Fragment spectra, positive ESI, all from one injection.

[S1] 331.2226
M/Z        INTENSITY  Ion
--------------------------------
70.0655    0.281      C4H8N+
72.0812    0.214      C4H10N+
81.0337    0.121      C5H5O+
84.0446    0.148      C4H6NO+
84.0808    0.886      C5H10N+
86.0966    0.281      C5H12N+
116.0709   0.171      C5H10NO2+
129.1027   0.118      C6H13N2O+
130.0865   1.000      C6H12NO2+
136.0622   0.431
149.0598   0.520      C9H9O2+
157.0763   0.187      C10H9N2+
157.1339   0.164      C8H17N2O+
184.0433   0.222
268.1901   0.356      C15H26NO3+ loss of CH5NO2
296.1035   0.143
300.0757   0.105
331.2229   0.675      precursor
Call: Best ion formula, uncertain: C16H31N2O5+. Retention 88 s.

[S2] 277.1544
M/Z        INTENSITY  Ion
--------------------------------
58.0656    0.194      C3H8N+
84.0445    0.165      C4H6NO+
84.0809    0.148      C5H10N+
86.0965    0.166      C5H12N+
101.0599   0.093      C5H9O2+
111.0443   0.219      C6H7O2+
120.0807   0.094      C8H10N+
132.0447   0.087      C8H6NO+
143.1067   0.094      C8H15O2+
146.0602   0.108      C9H8NO+
186.0915   0.142      C12H12NO+ loss of C3H9NO2
190.0863   0.334      C11H12NO2+ loss of C4H9NO
207.1384   0.182      C13H19O2+ loss of C2H2N2O
218.0812   1.000      C12H12NO3+ loss of C3H9N
219.0847   0.131
225.1483   0.100
259.1085   0.078
277.1545   0.696      precursor
Call: Best ion formula, uncertain: C15H21N2O3+. Retention 96 s.

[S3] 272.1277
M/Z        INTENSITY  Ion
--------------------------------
70.0654    0.072      C4H8N+
72.0811    0.075      C4H10N+
74.0967    0.089      C4H12N+
84.0809    0.109      C5H10N+
84.9598    0.045
86.0965    0.096      C5H12N+
87.0441    0.292      C4H7O2+
105.0700   0.047      C8H9+
110.0711   0.038
157.0495   0.105
174.9005   0.063
185.0442   0.046
186.0916   0.637      C12H12NO+ loss of C4H6O2
187.0949   0.060
192.9112   0.073
210.1119   0.061
248.9009   0.054
272.1280   1.000      precursor
Call: Best ion formula, uncertain: C16H18NO3+. Retention 97 s.

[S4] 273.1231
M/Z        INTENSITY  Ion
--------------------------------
70.0654    0.024      C4H8N+
74.0967    0.137
84.0809    0.050      C5H10N+
86.0965    0.066      C5H12N+
87.0441    0.033      C4H7O2+
93.0574    0.114      C6H7N+•
99.0441    0.021      C5H7O2+
104.0707   0.023      C4H10NO2+
107.0493   0.051      C7H7O+
109.0762   0.028      C6H9N2+
120.0684   0.126      C7H8N2+•
137.0599   0.083      C8H9O2+
143.1181   0.073
145.1876   0.021
166.0737   0.051      C8H10N2O2+•
186.0917   0.027      C12H12NO+ loss of C3H5NO2
227.1181   0.038      C14H15N2O+ loss of CH2O2
273.1233   1.000      precursor
Call: The ion is C15H17N2O3+. Retention 107 s.

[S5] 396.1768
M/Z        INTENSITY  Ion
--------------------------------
70.0654    0.107      C4H8N+
72.0811    0.187      C4H10N+
74.0603    0.117      C3H8NO+
85.0397    0.173      C3H5N2O+
120.0810   0.127      C8H10N+
136.0760   0.510      C8H10NO+
137.0597   0.139      C8H9O2+
140.0710   0.120      C7H10NO2+
146.0603   0.105      C9H8NO+
166.0866   0.133      C9H12NO2+
167.0704   0.629      C9H11O3+
168.0657   0.112      C8H10NO3+
188.0708   0.101      C11H10NO2+
203.1033   0.280      C8H15N2O4+
206.0816   0.158      C11H12NO3+
231.0975   0.130      C9H15N2O5+
233.0921   0.090      C12H13N2O3+
251.1026   1.000      C12H15N2O4+
Call: Tentatively Asp-Tyr-Val, CC(C)C(NC(=O)C(Cc1ccc(O)cc1)NC(=O)C(N)CC(=O)O)C(=O)O or a related isomer (C18H25N3O7, [M+H]+). Retention 115 s.
Ranked candidates for C18H25N3O7 [M+H]+: Asp-Tyr-Val, CC(C)C(NC(=O)C(Cc1ccc(O)cc1)NC(=O)C(N)CC(=O)O)C(=O)O, p=39% | not listed, p=61%

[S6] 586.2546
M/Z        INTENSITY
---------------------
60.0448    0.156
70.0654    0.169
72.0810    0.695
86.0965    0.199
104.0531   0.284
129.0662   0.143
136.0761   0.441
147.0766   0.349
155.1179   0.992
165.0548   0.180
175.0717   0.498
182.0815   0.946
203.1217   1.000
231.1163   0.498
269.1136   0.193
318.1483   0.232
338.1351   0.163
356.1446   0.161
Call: Formula candidates: C25H40N5O9S+ 0.43. Low-mass fragments fit 155.1179 C8H15N2O+, 147.0766 C5H11N2O3+, 136.0761 C8H10NO+, 129.0662 C5H9N2O2+, 86.0965 C5H12N+, 72.0810 C4H10N+, 70.0654 C4H8N+, 60.0448 C2H6NO+. Retention 128 s.

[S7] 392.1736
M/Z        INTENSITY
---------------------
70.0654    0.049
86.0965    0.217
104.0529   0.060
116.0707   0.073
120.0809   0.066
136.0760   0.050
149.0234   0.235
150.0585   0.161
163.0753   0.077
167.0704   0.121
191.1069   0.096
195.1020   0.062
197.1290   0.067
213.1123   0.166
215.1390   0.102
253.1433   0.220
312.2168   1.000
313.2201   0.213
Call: Formula candidates: C17H30NO7S+ 0.60. Under C17H30NO7S+: peaks explained: 312.2168 C17H30NO4+, 253.1433 C14H21O4+, 213.1123 C11H17O4+, 195.1020 C11H15O3+, 191.1069 C12H15O2+, 167.0704 C9H11O3+, 163.0753 C10H11O2+, 150.0585 C5H12NO2S+, 149.0234 C8H5O3+, 136.0760 C8H10NO+, 120.0809 C8H10N+, 116.0707 C5H10NO2+, 104.0529 C4H10NS+, 86.0965 C5H12N+, 70.0654 C4H8N+. Precursor loses SO3 to 312.2168. Retention 132 s.

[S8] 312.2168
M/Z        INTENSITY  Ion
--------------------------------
70.0654    0.107      C4H8N+
72.0810    0.063      C4H10N+
83.0493    0.077      C5H7O+
84.0809    0.162      C5H10N+
86.0965    0.243      C5H12N+
87.0441    0.063      C4H7O2+
101.0598   0.084      C5H9O2+
129.1023   0.068
131.0859   0.080      C10H11+
135.0807   0.070      C9H11O+
149.0962   0.160      C10H13O+
167.1068   0.091      C10H15O2+
191.1070   0.245
205.0499   0.141
253.1434   0.476      C14H21O4+ loss of C3H9N
254.1469   0.085
295.1652   0.063
312.2168   1.000      precursor
Call: C17H30NO4+; most likely C17H30NO4 as [M]+. No structure assigned. Retention 132 s.
Ranked candidates for C17H30NO4 [M]+: C[N+](C)(C)CCOC(=O)CC1CCC(=O)C1CC=CCCO (in silico), p=11% | not listed, p=89%

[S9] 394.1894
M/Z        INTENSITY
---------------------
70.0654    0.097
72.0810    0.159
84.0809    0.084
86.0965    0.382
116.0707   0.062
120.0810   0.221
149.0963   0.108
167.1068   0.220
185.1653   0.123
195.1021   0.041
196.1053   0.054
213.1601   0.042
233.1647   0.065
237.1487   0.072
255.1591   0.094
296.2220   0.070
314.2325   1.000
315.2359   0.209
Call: Formula candidates: C17H32NO7S+ 0.17. Precursor loses SO3 to 314.2325. Low-mass fragments fit 149.0963 C10H13O+, 120.0810 C8H10N+, 116.0707 C5H10NO2+, 86.0965 C5H12N+, 84.0809 C5H10N+, 72.0810 C4H10N+, 70.0654 C4H8N+. Retention 138 s.

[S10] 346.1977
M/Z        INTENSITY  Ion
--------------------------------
70.0654    0.066      C4H8N+
72.0810    0.447      C4H10N+
84.0808    0.109      C5H10N+
86.0965    0.469      C5H12N+
118.0863   0.069      C5H12NO2+
127.0868   0.059      C6H11N2O+
129.1024   0.066      C6H13N2O+
132.1021   0.100      C6H14NO2+
141.1025   0.079      C7H13N2O+
142.0863   0.061      C7H12NO2+
143.1181   0.101      C7H15N2O+
183.1132   0.100      C9H15N2O2+
187.1080   0.574      C8H15N2O3+
189.1236   0.125      C8H17N2O3+
201.1237   1.000      C9H17N2O3+
202.1272   0.098
215.1026   0.109      C9H15N2O4+
229.1182   0.191      C10H17N2O4+
Call: Tentatively Leu-Asp-Val, CC(C)CC(N)C(=O)NC(CC(=O)O)C(=O)NC(C(=O)O)C(C)C or a related isomer (C15H27N3O6, [M+H]+). Retention 138 s.

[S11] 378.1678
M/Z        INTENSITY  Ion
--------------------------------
56.0499    0.094      C3H6N+
70.0654    0.492      C4H8N+
72.0810    0.128      C4H10N+
84.0808    0.150      C5H10N+
86.0965    0.440      C5H12N+
88.0394    0.085      C3H6NO2+
104.0528   0.117
116.0707   1.000      C5H10NO2+
120.0809   0.470      C8H10N+
136.0757   0.084      C8H10NO+
150.0586   0.088
171.0763   0.163      C7H11N2O3+
185.0921   0.133      C8H13N2O3+
201.1237   0.438      C9H17N2O3+
219.0795   0.093
234.1236   0.130      C12H16N3O2+
235.1076   0.328      C12H15N2O3+
263.1390   0.079      C14H19N2O3+
Call: Tentatively Asp-Phe-Pro, NC(CC(=O)O)C(=O)NC(Cc1ccccc1)C(=O)N1CCCC1C(=O)O or a related isomer (C18H23N3O6, [M+H]+). Retention 141 s.
Ranked candidates for C18H23N3O6 [M+H]+: Asp-Phe-Pro, NC(CC(=O)O)C(=O)NC(Cc1ccccc1)C(=O)N1CCCC1C(=O)O, p=63% | not listed, p=37%

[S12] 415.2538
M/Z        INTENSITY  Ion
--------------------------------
70.0654    0.438      C4H8N+
72.0810    0.208      C4H10N+
84.0444    0.084      C4H6NO+
84.0809    0.103      C5H10N+
85.0285    0.135      C4H5O2+
86.0965    1.000      C5H12N+
89.0597    0.967      C4H9O2+
99.0441    0.084      C5H7O2+
116.0707   0.126      C5H10NO2+
120.0809   0.094      C8H10N+
133.0862   0.521      C6H13O3+
159.0917   0.096      C10H11N2+
177.1123   0.090      C8H17O4+
200.9900   0.083
203.1030   0.120      C8H15N2O4+
203.1391   0.109      C9H19N2O3+
215.1391   0.128      C10H19N2O3+
273.1342   0.088      C13H21O6+
Call: Best ion formula, uncertain: C19H35N4O6+. Retention 151 s.

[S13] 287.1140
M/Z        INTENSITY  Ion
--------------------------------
70.0654    0.026      C4H8N+
86.0965    0.030
107.0492   0.041      C7H7O+
128.0708   0.080      C6H10NO2+
135.0806   0.027      C9H11O+
163.0753   0.071      C10H11O2+
167.0703   0.123      C9H11O3+
172.0870   0.076      C10H10N3+
173.1075   0.072      C11H13N2+
174.0762   0.098
195.1019   0.051
213.1123   0.044
216.0767   0.039      C11H10N3O2+ loss of C3H5NO
243.0876   0.241      C12H11N4O2+ loss of C2H4O
244.0910   0.027
244.1080   0.094      C13H14N3O2+ loss of HNCO
269.1747   0.041
287.1138   1.000      precursor
Call: [M+H]+ of C14H14N4O3; best candidate, uncertain: 10-(2-hydroxyethyl)-7,8-dimethylbenzo[g]pteridine-2,4-dione, Cc1cc2nc3c(=O)[nH]c(=O)nc-3n(CCO)c2cc1C. Retention 156 s.
Ranked candidates for C14H14N4O3 [M+H]+: 10-(2-hydroxyethyl)-7,8-dimethylbenzo[g]pteridine-2,4-dione, Cc1cc2nc3c(=O)[nH]c(=O)nc-3n(CCO)c2cc1C, p=54% | Cc1cc2nc3nc(O)n(CCO)c(=O)c3nc2cc1C (in silico), p=3% | not listed, p=43%

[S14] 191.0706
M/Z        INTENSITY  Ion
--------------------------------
95.0855    0.112
105.0700   0.123      C8H9+ loss of C3H2O3
107.0492   0.584      C7H7O+ loss of C4H4O2
117.0700   0.213      C9H9+ loss of C2H2O3
131.0858   0.169
133.1014   0.497
135.0807   0.161      C9H11O+ loss of C2O2
145.0650   1.000      C10H9O+ loss of CH2O2
145.1013   0.112
146.0602   0.141
146.0683   0.104
147.1170   0.158
161.0596   0.135      C10H9O2+ loss of CH2O
163.0753   0.234      C10H11O2+ loss of CO
163.1117   0.135
164.1072   0.251
173.0599   0.182      C11H9O2+ loss of H2O
191.0706   0.098      precursor
Call: Best ion formula, uncertain: C11H11O3+. Retention 158 s.

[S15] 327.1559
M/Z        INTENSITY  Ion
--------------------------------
70.0654    0.529      C4H8N+
86.0965    0.291      C5H12N+
89.0597    0.325      C4H9O2+
116.0708   0.393      C5H10NO2+
126.0916   0.627      C7H12NO+
127.0949   0.317
139.0505   0.958      C6H7N2O2+
155.1069   0.384      C9H15O2+
175.1192   0.301
178.1228   0.340      C11H16NO+
222.1127   0.519      C12H16NO3+
224.1281   0.533      C12H18NO3+
249.1233   0.298      C13H17N2O3+ loss of C2H6O3
250.1072   1.000      C13H16NO4+ loss of C2H7NO2
264.1230   0.270      C14H18NO4+ loss of CH5NO2
267.1340   0.489      C13H19N2O4+ loss of C2H4O2
274.1075   0.444      C15H16NO4+ loss of 2 H2O + NH3
292.1180   0.893      C15H18NO5+ loss of H2O + NH3
Call: Best ion formula, uncertain: C15H23N2O6+. Retention 165 s.

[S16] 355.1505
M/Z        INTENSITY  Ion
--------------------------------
70.0654    0.312      C4H8N+
72.0810    0.269      C4H10N+
84.0809    0.285      C5H10N+
86.0965    0.522      C5H12N+
148.0760   0.233      C9H10NO+
175.0866   0.239      C10H11N2O+
176.0710   0.235      C10H10NO2+
180.0657   0.525      C9H10NO3+
190.0865   0.596      C11H12NO2+
193.0976   0.425      C10H13N2O2+
198.0764   0.251      C9H12NO4+
200.0710   0.223
218.0811   0.493      C12H12NO3+
235.1078   0.307      C12H15N2O3+
259.1077   0.784      C14H15N2O3+ loss of C2H8O4
277.1182   0.976      C14H17N2O4+ loss of C2H6O3
319.1288   1.000      C16H19N2O5+ loss of 2 H2O
320.1324   0.252
Call: C16H23N2O7+; most likely C16H22N2O7 as [M+H]+. No structure assigned. Retention 165 s.

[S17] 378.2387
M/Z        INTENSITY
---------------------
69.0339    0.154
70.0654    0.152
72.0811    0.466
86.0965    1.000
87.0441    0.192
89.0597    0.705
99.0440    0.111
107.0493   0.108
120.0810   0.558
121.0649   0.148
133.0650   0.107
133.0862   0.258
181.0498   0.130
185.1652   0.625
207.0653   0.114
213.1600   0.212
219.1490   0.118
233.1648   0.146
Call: Formula candidates: C20H32N3O4+ 0.84. Top candidate: [M+H]+ of C20H31N3O4. Under C20H32N3O4+: main product ions: 233.1648 C14H21N2O+, 219.1490 C13H19N2O+, 213.1600 C11H21N2O2+, 207.0653 C11H11O4+, 185.1652 C10H21N2O+, 181.0498 C9H9O4+, 133.0650 C9H9O+, 121.0649 C8H9O+, 120.0810 C8H10N+, 107.0493 C7H7O+, 99.0440 C5H7O2+, 87.0441 C4H7O2+, 86.0965 C5H12N+, 72.0811 C4H10N+, 70.0654 C4H8N+, 69.0339 C4H5O+. Retention 171 s.

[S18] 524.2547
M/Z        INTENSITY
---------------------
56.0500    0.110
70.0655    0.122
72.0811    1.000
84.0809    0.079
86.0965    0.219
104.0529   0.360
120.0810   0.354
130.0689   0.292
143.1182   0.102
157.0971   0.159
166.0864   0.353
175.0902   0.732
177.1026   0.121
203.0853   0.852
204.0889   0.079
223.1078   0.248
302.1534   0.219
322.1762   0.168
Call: Low-mass fragments fit 157.0971 C7H13N2O2+, 143.1182 C7H15N2O+, 120.0810 C8H10N+, 86.0965 C5H12N+, 84.0809 C5H10N+, 72.0811 C4H10N+, 70.0655 C4H8N+, 56.0500 C3H6N+. Retention 172 s.

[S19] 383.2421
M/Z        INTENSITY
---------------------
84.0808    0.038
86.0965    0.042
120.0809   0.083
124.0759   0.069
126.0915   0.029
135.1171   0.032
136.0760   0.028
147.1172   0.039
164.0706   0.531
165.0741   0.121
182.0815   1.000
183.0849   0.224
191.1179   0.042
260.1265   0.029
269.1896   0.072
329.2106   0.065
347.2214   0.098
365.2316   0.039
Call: Low-mass fragments fit 124.0759 C7H10NO+, 120.0809 C8H10N+. Retention 176 s.

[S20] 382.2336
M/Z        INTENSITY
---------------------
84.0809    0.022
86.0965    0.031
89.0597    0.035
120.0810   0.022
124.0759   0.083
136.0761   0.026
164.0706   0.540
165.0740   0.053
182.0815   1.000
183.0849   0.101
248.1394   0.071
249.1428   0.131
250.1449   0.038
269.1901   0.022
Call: Formula candidates: C19H32N3O5+ 0.47. Low-mass fragments fit 124.0759 C7H10NO+. Retention 178 s.

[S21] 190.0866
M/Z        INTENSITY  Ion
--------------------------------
91.0542    0.081      C7H7+ loss of C4H5NO2
105.0700   0.059      C8H9+ loss of C3H3NO2
107.0856   0.065      C8H11+ loss of C3HNO2
121.0650   0.494      C8H9O+ loss of C3H3NO
128.0195   0.060
133.1014   0.337
134.0966   0.118      C9H12N+ loss of C2O2
139.9826   0.062
145.0650   0.063      C10H9O+ loss of CH3NO
145.1015   0.061
146.0603   0.060      C9H8NO+ loss of C2H4O
147.0681   0.146      C9H9NO+•
162.0550   0.404      C9H8NO2+ loss of C2H4
162.0913   0.602      C10H12NO+ loss of CO
163.0946   0.066
167.9772   0.065
173.1325   0.070
190.0865   1.000      precursor
Call: Best ion formula, uncertain: C11H12NO2+. Retention 179 s.

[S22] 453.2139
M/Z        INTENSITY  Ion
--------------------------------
74.0603    0.076      C3H8NO+
84.0445    0.040
87.0442    0.058      C4H7O2+
89.0597    0.080
101.0710   0.188      C4H9N2O+
120.0810   0.322      C8H10N+
146.0603   0.055      C9H8NO+
159.0917   0.074      C10H11N2+
176.1072   0.074      C11H14NO+
177.1027   0.069      C10H13N2O+
188.0710   0.483      C11H10NO2+
189.0743   0.049
205.0974   0.216      C11H13N2O2+
208.0972   0.104      C11H14NO3+
221.1285   1.000      C12H17N2O2+
222.1320   0.139
249.1233   0.153      C13H17N2O3+
330.1578   0.050
Call: Likely CC(O)C(N)C(=O)NC(Cc1ccccc1)C(=O)NC(Cc1c[nH]c2ccccc12)C(=O)O or a close isomer (C24H28N4O5, [M+H]+). Retention 180 s.
Ranked candidates for C24H28N4O5 [M+H]+: CC(O)C(N)C(=O)NC(Cc1ccccc1)C(=O)NC(Cc1c[nH]c2ccccc12)C(=O)O, p=73% | not listed, p=27%

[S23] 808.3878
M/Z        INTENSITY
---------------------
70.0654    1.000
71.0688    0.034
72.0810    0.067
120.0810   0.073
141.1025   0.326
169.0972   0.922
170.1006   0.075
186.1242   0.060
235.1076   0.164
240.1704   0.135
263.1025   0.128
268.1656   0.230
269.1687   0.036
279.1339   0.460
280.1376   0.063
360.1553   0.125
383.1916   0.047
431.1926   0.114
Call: Low-mass fragments fit 169.0972 C8H13N2O2+, 141.1025 C7H13N2O+, 120.0810 C8H10N+, 72.0810 C4H10N+, 70.0654 C4H8N+. Retention 181 s.

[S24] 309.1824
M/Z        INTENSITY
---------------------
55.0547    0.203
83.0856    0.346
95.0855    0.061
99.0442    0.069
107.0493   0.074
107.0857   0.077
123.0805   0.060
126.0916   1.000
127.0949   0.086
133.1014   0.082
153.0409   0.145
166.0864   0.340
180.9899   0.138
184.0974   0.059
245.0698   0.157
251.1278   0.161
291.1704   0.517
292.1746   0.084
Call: Low-mass fragments fit 133.1014 C10H13+, 126.0916 C7H12NO+, 123.0805 C8H11O+, 107.0857 C8H11+, 107.0493 C7H7O+, 99.0442 C5H7O2+, 95.0855 C7H11+, 83.0856 C6H11+, 55.0547 C4H7+. Retention 182 s.

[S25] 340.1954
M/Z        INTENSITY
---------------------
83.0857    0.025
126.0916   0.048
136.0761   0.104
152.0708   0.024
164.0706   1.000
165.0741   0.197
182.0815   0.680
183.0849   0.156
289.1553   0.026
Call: Formula candidates: C14H30NO8+ 0.12. Low-mass fragments fit 136.0761 C8H10NO+. Retention 185 s.
